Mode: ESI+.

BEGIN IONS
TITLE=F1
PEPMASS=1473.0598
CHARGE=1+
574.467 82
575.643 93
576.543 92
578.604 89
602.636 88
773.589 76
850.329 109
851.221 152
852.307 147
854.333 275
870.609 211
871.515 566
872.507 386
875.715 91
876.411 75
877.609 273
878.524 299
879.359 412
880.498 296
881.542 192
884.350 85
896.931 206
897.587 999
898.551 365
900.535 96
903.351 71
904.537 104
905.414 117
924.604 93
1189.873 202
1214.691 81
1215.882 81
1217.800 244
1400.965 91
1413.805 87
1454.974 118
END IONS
Best ion formula, uncertain: C81H152NO17P2+. Much of the strong signal is not assigned to this ion. RT = 25.6 min

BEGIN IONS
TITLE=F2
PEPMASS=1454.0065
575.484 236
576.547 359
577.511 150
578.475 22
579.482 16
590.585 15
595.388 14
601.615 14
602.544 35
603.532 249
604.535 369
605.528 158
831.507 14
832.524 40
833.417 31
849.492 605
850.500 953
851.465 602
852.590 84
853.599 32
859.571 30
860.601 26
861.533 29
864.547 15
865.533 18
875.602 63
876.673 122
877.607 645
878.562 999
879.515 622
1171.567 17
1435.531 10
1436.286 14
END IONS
Best ion formula, uncertain: C79H146NaO17P2+. What was isolated is the M+2 isotope of that ion. RT = 25.6 min

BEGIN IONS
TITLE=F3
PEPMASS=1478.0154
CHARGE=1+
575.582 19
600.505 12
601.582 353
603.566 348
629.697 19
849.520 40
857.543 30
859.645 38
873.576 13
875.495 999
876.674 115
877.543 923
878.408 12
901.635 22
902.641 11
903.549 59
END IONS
Best ion formula, uncertain: C81H148NaO17P2+. A better scan would help confirm this. Much of the strong signal is not assigned to this ion. RT = 25.6 min

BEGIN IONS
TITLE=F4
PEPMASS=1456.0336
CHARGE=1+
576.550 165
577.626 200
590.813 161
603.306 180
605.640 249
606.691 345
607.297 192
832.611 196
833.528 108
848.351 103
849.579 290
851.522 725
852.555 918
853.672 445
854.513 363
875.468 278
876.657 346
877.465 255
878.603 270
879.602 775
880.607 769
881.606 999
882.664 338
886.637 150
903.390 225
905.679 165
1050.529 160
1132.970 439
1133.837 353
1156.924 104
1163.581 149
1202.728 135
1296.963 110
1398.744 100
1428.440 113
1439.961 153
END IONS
Best ion formula, uncertain: C81H149O17P2+. This ion alone may not settle the call. Much of the strong signal is not assigned to this ion. RT = 25.6 min

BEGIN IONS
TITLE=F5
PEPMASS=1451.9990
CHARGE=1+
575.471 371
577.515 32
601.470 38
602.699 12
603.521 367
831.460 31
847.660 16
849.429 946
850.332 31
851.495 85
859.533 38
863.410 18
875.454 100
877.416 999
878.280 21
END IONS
Best ion formula, uncertain: C79H146NaO17P2+. A better scan would help confirm this. Much of the strong signal is not assigned to this ion. RT = 25.6 min

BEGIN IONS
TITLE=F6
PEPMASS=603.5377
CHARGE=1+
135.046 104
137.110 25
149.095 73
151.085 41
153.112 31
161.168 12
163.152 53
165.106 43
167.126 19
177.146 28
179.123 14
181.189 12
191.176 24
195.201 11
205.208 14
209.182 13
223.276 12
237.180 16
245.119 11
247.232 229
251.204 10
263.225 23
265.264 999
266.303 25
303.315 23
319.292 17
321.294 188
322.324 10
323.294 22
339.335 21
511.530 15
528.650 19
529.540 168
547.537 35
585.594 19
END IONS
Best ion formula, uncertain: C39H71O4+. Much of the strong signal is not assigned to this ion. RT = 25.7 min

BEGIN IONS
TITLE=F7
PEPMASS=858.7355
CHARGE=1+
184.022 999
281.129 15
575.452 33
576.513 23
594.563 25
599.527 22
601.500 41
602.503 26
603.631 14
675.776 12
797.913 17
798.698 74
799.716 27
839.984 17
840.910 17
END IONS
Best ion formula, uncertain: C50H101NO7P+. A better scan would help confirm this. Much of the strong signal is not assigned to this ion. RT = 25.8 min

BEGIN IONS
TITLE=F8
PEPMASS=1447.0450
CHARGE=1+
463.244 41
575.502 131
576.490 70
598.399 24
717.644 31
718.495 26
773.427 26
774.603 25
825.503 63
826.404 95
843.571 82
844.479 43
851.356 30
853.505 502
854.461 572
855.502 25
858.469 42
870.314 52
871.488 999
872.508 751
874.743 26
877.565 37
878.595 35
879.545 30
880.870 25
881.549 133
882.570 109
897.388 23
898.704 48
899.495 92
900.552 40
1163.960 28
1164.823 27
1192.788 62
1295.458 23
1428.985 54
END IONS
Best ion formula, uncertain: C79H150NO17P2+. Much of the strong signal is not assigned to this ion. RT = 25.8 min

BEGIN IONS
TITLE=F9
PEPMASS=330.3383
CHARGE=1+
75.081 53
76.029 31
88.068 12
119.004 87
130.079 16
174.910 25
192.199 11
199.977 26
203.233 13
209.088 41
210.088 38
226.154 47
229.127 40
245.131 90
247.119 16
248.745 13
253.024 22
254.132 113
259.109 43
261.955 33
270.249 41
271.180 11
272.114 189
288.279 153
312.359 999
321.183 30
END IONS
Best ion formula, uncertain: C20H44NO2+. Much of the strong signal is not assigned to this ion. RT = 25.8 min

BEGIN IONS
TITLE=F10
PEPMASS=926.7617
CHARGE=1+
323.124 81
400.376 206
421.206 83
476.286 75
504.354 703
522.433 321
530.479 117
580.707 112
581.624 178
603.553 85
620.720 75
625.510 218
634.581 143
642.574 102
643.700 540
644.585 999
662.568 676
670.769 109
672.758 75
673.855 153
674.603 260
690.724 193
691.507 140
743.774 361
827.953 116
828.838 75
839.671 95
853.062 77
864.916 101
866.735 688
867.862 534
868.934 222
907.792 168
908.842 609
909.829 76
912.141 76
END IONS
Best ion formula, uncertain: C54H105NO8P+. This ion alone may not settle the call. RT = 25.9 min

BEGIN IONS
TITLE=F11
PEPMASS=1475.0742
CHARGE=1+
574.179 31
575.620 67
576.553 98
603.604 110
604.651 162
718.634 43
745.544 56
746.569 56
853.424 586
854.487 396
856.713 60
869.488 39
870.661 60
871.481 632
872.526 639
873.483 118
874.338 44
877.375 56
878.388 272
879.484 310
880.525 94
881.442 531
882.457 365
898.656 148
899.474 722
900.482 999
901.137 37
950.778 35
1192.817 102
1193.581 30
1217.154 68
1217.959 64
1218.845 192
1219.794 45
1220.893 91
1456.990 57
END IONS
Best ion formula, uncertain: C81H154NO17P2+. A better scan would help confirm this. Much of the strong signal is not assigned to this ion. RT = 25.9 min

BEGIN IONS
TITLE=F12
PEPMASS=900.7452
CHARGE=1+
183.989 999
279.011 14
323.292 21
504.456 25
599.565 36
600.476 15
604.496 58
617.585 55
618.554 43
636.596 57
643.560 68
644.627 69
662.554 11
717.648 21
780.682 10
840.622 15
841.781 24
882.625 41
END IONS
Best ion formula, uncertain: C52H103NO8P+. A better scan would help confirm this. RT = 25.9 min

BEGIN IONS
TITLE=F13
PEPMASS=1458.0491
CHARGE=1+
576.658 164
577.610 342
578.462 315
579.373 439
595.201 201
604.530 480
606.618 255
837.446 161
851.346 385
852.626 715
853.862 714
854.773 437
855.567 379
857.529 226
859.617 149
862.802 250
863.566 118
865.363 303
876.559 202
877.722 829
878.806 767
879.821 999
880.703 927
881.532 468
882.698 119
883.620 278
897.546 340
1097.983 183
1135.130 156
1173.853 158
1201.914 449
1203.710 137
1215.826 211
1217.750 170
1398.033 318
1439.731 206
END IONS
Best ion formula, uncertain: C81H151O17P2+. This ion alone may not settle the call. Much of the strong signal is not assigned to this ion. RT = 26.0 min

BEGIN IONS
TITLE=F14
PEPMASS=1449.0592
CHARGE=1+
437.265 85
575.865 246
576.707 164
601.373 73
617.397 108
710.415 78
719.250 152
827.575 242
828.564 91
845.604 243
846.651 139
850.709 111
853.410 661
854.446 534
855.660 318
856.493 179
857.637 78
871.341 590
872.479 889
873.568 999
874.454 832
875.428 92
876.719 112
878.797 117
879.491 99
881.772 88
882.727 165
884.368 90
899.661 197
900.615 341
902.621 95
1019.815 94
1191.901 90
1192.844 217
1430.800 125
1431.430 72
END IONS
Best ion formula, uncertain: C79H152NO17P2+. Much of the strong signal is not assigned to this ion. RT = 26.0 min

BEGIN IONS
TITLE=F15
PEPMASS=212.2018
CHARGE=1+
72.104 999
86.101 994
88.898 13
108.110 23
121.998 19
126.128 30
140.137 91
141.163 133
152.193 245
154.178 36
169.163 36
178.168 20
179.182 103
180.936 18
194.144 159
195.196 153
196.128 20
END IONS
The ion is C13H26NO+. A better scan would help confirm this. Much of the strong signal is not assigned to this ion. RT = 26.0 min

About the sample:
Source: Homo sapiens
Mass spectrometer: LTQ Orbitrap Velos
Preparation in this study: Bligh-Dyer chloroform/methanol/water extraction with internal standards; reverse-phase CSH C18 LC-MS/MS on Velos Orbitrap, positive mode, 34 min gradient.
Sample metadata: treatment: viral protein S plasmid; material: cells; time: 48 h; strain: HEK293T
Dataset: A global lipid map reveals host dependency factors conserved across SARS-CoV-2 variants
